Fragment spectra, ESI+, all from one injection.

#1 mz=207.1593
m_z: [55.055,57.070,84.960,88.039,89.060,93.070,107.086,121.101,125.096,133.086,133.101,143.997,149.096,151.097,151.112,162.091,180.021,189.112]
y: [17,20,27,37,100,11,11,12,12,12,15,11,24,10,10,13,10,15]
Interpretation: [M+H]+ of C10H22O4; probably Triethylene glycol monobutyl ether, CCCCOCCOCCOCCO or a near isomer. Confidence 0.78. tR 184 s.
Assigned peaks: m/z 55.055 C4H7+ | m/z 57.070 C4H9+ | m/z 89.060 C4H9O2+ | m/z 93.070 C7H9+ | m/z 107.086 C8H11+ | m/z 121.101 C9H13+ loss of CH10O4 | m/z 125.096 C8H13O+ loss of C2H10O3 | m/z 133.086 C6H13O3+ loss of C4H10O | m/z 151.097 C6H15O4+ loss of C4H8
Possible structures for C10H22O4 [M+H]+ (probability): Triethylene glycol monobutyl ether, CCCCOCCOCCOCCO 48% | other 52%

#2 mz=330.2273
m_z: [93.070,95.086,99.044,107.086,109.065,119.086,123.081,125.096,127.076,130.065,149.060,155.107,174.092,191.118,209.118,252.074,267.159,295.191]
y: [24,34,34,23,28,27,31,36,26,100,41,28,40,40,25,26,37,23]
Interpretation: Best ion formula, uncertain: C17H32NO5+. This scan alone may not settle the call. Confidence 0.82. tR 185 s.
Assigned peaks: m/z 93.070 C7H9+ | m/z 95.086 C7H11+ | m/z 99.044 C5H7O2+ | m/z 107.086 C8H11+ | m/z 109.065 C7H9O+ | m/z 119.086 C9H11+ | m/z 123.081 C8H11O+ | m/z 125.096 C8H13O+ | m/z 127.076 C7H11O2+ | m/z 130.065 C9H8N+ | m/z 149.060 C9H9O2+ | m/z 155.107 C9H15O2+ | m/z 174.092 C11H12NO+ | m/z 267.159 C15H23O4+ loss of C2H9NO | m/z 295.191 C17H27O4+ loss of H2O + NH3
Possible structures for C17H28O5 [M+NH4]+ (probability): Arteether, CCOC1OC2OC3(C)CCC4C(C)CCC(C1C)C24OO3 17% | other 83%

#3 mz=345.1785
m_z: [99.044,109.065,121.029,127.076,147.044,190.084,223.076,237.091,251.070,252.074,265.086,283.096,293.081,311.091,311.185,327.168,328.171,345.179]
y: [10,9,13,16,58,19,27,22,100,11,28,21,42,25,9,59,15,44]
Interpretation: Best ion formula, uncertain: C17H26N2NaO4+. Some main peaks are unassigned, so the spectrum may be mixed. tR 186 s.

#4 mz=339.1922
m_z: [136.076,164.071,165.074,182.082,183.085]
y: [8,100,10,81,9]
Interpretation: Small ions: 136.076 C8H10NO+. Tentative formulas, best first: C17H27N2O5+ (score 0.26, explains 81%). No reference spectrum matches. tR 188 s.

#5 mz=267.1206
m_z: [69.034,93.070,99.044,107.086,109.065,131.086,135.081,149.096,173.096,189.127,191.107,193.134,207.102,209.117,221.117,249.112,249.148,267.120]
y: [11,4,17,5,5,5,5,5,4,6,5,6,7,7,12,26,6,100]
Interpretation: Best ion formula, uncertain: C12H20NaO5+. Confidence 0.63. tR 188 s.
Assigned peaks: m/z 69.034 C4H5O+ | m/z 93.070 C7H9+ | m/z 99.044 C5H7O2+ | m/z 107.086 C8H11+ | m/z 109.065 C7H9O+ | m/z 131.086 C10H11+ | m/z 135.081 C9H11O+ | m/z 149.096 C10H13O+ | m/z 173.096 C12H13O+ loss of H7NaO4 | m/z 191.107 C12H15O2+ loss of H5NaO3 | m/z 207.102 C12H15O3+ loss of H5NaO2 | m/z 209.117 C12H17O3+ loss of H3NaO2 | m/z 267.120 C12H20NaO5+ (precursor)

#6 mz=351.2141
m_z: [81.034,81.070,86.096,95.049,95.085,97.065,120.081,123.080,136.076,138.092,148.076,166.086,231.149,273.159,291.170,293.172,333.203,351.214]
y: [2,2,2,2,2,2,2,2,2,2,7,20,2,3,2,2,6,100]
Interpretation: Best ion formula, uncertain: C18H32NaO5+. This scan alone may not settle the call. tR 191 s.

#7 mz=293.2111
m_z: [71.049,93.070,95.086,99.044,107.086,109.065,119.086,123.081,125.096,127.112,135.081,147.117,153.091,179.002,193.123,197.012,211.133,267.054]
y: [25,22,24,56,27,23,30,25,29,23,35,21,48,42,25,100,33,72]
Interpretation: Best ion formula, uncertain: C18H29O3+. Confidence 0.63. tR 192 s.
Assigned peaks: m/z 71.049 C4H7O+ | m/z 93.070 C7H9+ | m/z 95.086 C7H11+ | m/z 99.044 C5H7O2+ | m/z 107.086 C8H11+ | m/z 109.065 C7H9O+ | m/z 119.086 C9H11+ | m/z 123.081 C8H11O+ | m/z 125.096 C8H13O+ | m/z 127.112 C8H15O+ | m/z 135.081 C9H11O+ | m/z 147.117 C11H15+ | m/z 153.091 C9H13O2+ | m/z 193.123 C12H17O2+ | m/z 211.133 C12H19O3+ loss of C6H10

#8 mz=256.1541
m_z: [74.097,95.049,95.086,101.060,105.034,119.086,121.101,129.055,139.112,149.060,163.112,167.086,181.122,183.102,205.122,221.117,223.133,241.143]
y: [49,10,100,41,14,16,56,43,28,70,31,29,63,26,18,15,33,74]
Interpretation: Best ion formula, uncertain: C13H22NO4+. Confidence 0.84. tR 193 s.
Assigned peaks: m/z 95.049 C6H7O+ | m/z 95.086 C7H11+ | m/z 101.060 C5H9O2+ | m/z 105.034 C7H5O+ | m/z 119.086 C9H11+ | m/z 121.101 C9H13+ | m/z 129.055 C6H9O3+ | m/z 139.112 C9H15O+ | m/z 163.112 C11H15O+ loss of C2H7NO3 | m/z 167.086 C13H11+ loss of H11NO4 | m/z 181.122 C11H17O2+ loss of C2H5NO2 | m/z 183.102 C10H15O3+ loss of C3H7NO | m/z 221.117 C13H17O3+ loss of H2O + NH3

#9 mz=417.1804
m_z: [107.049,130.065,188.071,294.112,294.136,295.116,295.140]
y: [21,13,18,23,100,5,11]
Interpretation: Best ion formula, uncertain: C25H25N2O4+. Confidence 0.68. tR 195 s.
Assigned peaks: m/z 107.049 C7H7O+ | m/z 130.065 C9H8N+ | m/z 188.071 C11H10NO2+ | m/z 294.112 C18H16NO3+ | m/z 294.136 C18H18N2O2+•

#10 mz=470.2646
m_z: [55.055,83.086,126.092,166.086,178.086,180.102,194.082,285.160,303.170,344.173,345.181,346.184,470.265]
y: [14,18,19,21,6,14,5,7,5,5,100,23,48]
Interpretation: Best ion formula, uncertain: C26H36N3O5+. May be an in-source fragment. Confidence 0.80. tR 195 s.
Assigned peaks: m/z 55.055 C4H7+ | m/z 83.086 C6H11+ | m/z 126.092 C7H12NO+ | m/z 166.086 C9H12NO2+ | m/z 178.086 C10H12NO2+ | m/z 180.102 C10H14NO2+ | m/z 194.082 C10H12NO3+ | m/z 285.160 C17H21N2O2+ | m/z 303.170 C17H23N2O3+ | m/z 345.181 C19H25N2O4+ | m/z 470.265 C26H36N3O5+ (precursor)

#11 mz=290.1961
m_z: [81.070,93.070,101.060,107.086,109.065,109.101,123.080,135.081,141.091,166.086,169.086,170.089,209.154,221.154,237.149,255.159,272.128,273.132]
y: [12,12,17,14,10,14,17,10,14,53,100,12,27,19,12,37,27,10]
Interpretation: C14H28NO5+; most likely C14H24O5 as [M+NH4]+. No structure assigned. tR 197 s.

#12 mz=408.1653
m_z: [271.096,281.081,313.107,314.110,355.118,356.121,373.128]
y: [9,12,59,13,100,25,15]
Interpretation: [M+NH4]+ of C20H22O8; best candidate, uncertain: COc1cc(CCC(=O)O)cc(-c2cc(CCC(=O)O)cc(OC)c2O)c1O. Likely class: Phenylpropanoic acids. Confidence 0.64. tR 198 s.
Assigned peaks: m/z 271.096 C16H15O4+ | m/z 281.081 C17H13O4+ | m/z 313.107 C18H17O5+ loss of C2H9NO3 | m/z 355.118 C20H19O6+ loss of 2 H2O + NH3 | m/z 373.128 C20H21O7+ loss of H2O + NH3
Possible structures for C20H22O8 [M+NH4]+ (probability): COc1cc(CCC(=O)O)cc(-c2cc(CCC(=O)O)cc(OC)c2O)c1O 64% | other 36%

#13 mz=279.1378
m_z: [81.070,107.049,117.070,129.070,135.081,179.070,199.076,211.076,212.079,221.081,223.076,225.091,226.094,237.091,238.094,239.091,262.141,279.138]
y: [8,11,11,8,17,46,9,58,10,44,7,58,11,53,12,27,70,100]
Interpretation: The ion is C19H19O2+. Confidence 0.97. tR 198 s.
Assigned peaks: m/z 81.070 C6H9+ | m/z 107.049 C7H7O+ | m/z 117.070 C9H9+ | m/z 129.070 C10H9+ | m/z 135.081 C9H11O+ | m/z 199.076 C13H11O2+ loss of C6H8 | m/z 211.076 C14H11O2+ loss of C5H8 | m/z 223.076 C15H11O2+ loss of C4H8 | m/z 225.091 C15H13O2+ loss of C4H6 | m/z 237.091 C16H13O2+ loss of C3H6 | m/z 279.138 C19H19O2+ (precursor)

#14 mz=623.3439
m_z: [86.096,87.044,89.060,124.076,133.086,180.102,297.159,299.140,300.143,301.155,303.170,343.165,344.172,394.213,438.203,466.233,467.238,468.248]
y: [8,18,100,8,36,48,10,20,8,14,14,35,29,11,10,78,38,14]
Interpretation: Small ions: 133.086 C6H13O3+, 124.076 C7H10NO+, 89.060 C4H9O2+, 87.044 C4H7O2+, 86.096 C5H12N+. Possible markers: 133.086 (polyethylene glycol unit), 89.060 (polyethylene glycol unit). No confident formula. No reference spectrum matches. tR 198 s.

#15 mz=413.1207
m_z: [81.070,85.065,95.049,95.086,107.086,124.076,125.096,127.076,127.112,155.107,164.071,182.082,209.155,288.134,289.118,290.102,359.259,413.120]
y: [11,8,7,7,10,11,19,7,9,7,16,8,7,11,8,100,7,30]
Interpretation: Best ion formula, uncertain: C20H22NaO8+. This scan alone may not settle the call. tR 199 s.

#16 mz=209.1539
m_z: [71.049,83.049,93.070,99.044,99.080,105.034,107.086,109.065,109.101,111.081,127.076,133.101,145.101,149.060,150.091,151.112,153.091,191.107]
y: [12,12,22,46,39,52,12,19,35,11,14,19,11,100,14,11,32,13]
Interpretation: C13H21O2+; most likely C13H20O2 as [M+H]+. No structure assigned. Confidence 0.88. tR 200 s.
Assigned peaks: m/z 71.049 C4H7O+ | m/z 83.049 C5H7O+ | m/z 93.070 C7H9+ | m/z 99.044 C5H7O2+ | m/z 99.080 C6H11O+ | m/z 105.034 C7H5O+ | m/z 107.086 C8H11+ | m/z 109.065 C7H9O+ | m/z 109.101 C8H13+ | m/z 111.081 C7H11O+ loss of C6H10O | m/z 127.076 C7H11O2+ loss of C6H10 | m/z 133.101 C10H13+ loss of C3H8O2 | m/z 145.101 C11H13+ loss of C2H8O2 | m/z 151.112 C10H15O+ loss of C3H6O | m/z 153.091 C9H13O2+ loss of C4H8

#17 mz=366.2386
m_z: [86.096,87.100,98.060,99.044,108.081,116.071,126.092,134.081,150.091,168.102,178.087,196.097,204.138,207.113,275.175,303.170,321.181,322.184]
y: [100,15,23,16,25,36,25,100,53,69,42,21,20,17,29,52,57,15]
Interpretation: Losses from the precursor: C2H7N to 321.181, C3H9NO2 to 275.175. Tentative formulas, best first: C19H32N3O4+ (score 0.68, explains 90%). If right, neutral C19H31N3O4, [M+H]+. Under C19H32N3O4+: main product ions: 321.181 C17H25N2O4+, 303.170 C17H23N2O3+, 275.175 C16H23N2O2+, 207.113 C11H15N2O2+, 204.138 C13H18NO+, 196.097 C10H14NO3+, 178.087 C10H12NO2+, 168.102 C9H14NO2+, 150.091 C9H12NO+, 134.081 C5H12NO3+, 126.092 C7H12NO+, 116.071 C5H10NO2+, 108.081 C7H10N+, 99.044 C5H7O2+, 98.060 C5H8NO+, 86.096 C5H12N+. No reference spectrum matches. tR 200 s.

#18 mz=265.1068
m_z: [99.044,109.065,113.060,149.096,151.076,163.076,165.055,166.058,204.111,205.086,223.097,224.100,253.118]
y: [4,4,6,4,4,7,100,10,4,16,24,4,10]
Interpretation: C14H17O5+; most likely C14H16O5 as [M+H]+. No structure assigned. Confidence 0.71. tR 201 s.
Assigned peaks: m/z 99.044 C5H7O2+ | m/z 109.065 C7H9O+ | m/z 113.060 C6H9O2+ | m/z 149.096 C10H13O+ | m/z 151.076 C9H11O2+ | m/z 163.076 C10H11O2+ | m/z 165.055 C9H9O3+ | m/z 205.086 C12H13O3+ loss of C2H4O2 | m/z 223.097 C12H15O4+ loss of C2H2O

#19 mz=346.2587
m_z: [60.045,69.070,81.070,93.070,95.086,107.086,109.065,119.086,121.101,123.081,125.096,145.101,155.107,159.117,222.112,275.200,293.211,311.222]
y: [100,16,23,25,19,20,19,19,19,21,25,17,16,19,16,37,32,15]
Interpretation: Best ion formula, uncertain: C18H36NO5+. Confidence 0.59. tR 201 s.
Assigned peaks: m/z 60.045 C2H6NO+ | m/z 69.070 C5H9+ | m/z 81.070 C6H9+ | m/z 93.070 C7H9+ | m/z 95.086 C7H11+ | m/z 107.086 C8H11+ | m/z 109.065 C7H9O+ | m/z 119.086 C9H11+ | m/z 121.101 C9H13+ | m/z 123.081 C8H11O+ | m/z 125.096 C8H13O+ | m/z 145.101 C11H13+ | m/z 155.107 C9H15O2+ | m/z 159.117 C12H15+ | m/z 275.200 C18H27O2+ loss of H9NO3 | m/z 293.211 C18H29O3+ loss of 2 H2O + NH3 | m/z 311.222 C18H31O4+ loss of H2O + NH3

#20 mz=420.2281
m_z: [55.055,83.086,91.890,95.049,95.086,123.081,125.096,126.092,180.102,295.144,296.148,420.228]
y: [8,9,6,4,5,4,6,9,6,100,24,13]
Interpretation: Best ion formula, uncertain: C25H30N3O3+. Confidence 0.71. tR 202 s.
Assigned peaks: m/z 55.055 C4H7+ | m/z 83.086 C6H11+ | m/z 95.049 C6H7O+ | m/z 95.086 C7H11+ | m/z 123.081 C8H11O+ | m/z 125.096 C8H13O+ | m/z 126.092 C7H12NO+ | m/z 180.102 C10H14NO2+ | m/z 295.144 C18H19N2O2+ | m/z 420.228 C25H30N3O3+ (precursor)

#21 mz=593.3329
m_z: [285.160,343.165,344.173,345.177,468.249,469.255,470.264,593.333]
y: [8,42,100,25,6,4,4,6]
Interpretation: C33H45N4O6+; most likely C33H44N4O6 as [M+H]+. No structure assigned. Confidence 0.73. tR 202 s.
Assigned peaks: m/z 285.160 C17H21N2O2+ | m/z 343.165 C19H23N2O4+ | m/z 344.173 C19H24N2O4+• | m/z 468.249 C26H34N3O5+ | m/z 470.264 C26H36N3O5+ | m/z 593.333 C33H45N4O6+ (precursor)
Possible structures for C33H44N4O6 [M+H]+ (probability): CCC1=C(C)C(Cc2[nH]c(C=C3N=C(CC4NC(=O)C(C)C4CC)C(C)=C3CCC(=O)O)c(CCC(=O)O)c2C)NC1=O (in silico) 16% | other 84%

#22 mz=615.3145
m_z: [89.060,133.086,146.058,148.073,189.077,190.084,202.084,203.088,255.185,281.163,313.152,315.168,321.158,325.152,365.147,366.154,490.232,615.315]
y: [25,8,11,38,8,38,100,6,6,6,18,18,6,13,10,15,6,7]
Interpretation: [M+Na]+ of C33H44N4O6; best candidate, uncertain: Urobilinogen, CCC1=C(C)C(Cc2[nH]c(Cc3[nH]c(CC4NC(=O)C(C)=C4CC)c(C)c3CCC(=O)O)c(CCC(=O)O)c2C)NC1=O. Confidence 0.62. tR 202 s.
Assigned peaks: m/z 146.058 C7H9NNaO+ | m/z 148.073 C7H11NNaO+ | m/z 190.084 C9H13NNaO2+ | m/z 202.084 C10H13NNaO2+ | m/z 255.185 C17H23N2+ | m/z 281.163 C16H22N2NaO+ | m/z 321.158 C18H22N2NaO2+ | m/z 490.232 C26H33N3NaO5+ | m/z 615.315 C33H44N4NaO6+ (precursor)
Possible structures for C33H44N4O6 [M+Na]+ (probability): Urobilinogen, CCC1=C(C)C(Cc2[nH]c(Cc3[nH]c(CC4NC(=O)C(C)=C4CC)c(C)c3CCC(=O)O)c(CCC(=O)O)c2C)NC1=O 62% | CCC1=C(C)C(Cc2[nH]c(Cc3[nH]c(CC4NC(=O)C(CC)=C4C)c(C)c3CCC(=O)O)c(CCC(=O)O)c2C)NC1=O 4% | other 34%

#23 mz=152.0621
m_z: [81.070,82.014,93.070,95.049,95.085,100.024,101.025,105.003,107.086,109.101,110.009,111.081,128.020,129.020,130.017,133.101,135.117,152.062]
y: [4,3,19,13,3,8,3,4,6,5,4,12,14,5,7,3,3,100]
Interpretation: No confident formula. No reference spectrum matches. tR 204 s.

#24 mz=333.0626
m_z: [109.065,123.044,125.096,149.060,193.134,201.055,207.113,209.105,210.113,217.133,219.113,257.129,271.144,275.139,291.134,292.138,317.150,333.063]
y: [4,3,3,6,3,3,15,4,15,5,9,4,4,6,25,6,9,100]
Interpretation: The ion is C12H14N4NaO4S+. This ion alone may not settle the call. tR 205 s.

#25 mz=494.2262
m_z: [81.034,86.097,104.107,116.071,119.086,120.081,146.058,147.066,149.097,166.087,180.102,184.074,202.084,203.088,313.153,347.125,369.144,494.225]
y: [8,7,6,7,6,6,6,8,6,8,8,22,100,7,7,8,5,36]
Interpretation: Small ions: 166.087 C9H12NO2+, 149.097 C10H13O+, 120.081 C8H10N+, 119.086 C9H11+, 116.071 C5H10NO2+, 104.107 C5H14NO+, 86.097 C5H12N+, 81.034 C5H5O+. Tentative formulas, best first: C25H33N3NaO6+ (score 0.10, explains 100%). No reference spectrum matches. tR 205 s.

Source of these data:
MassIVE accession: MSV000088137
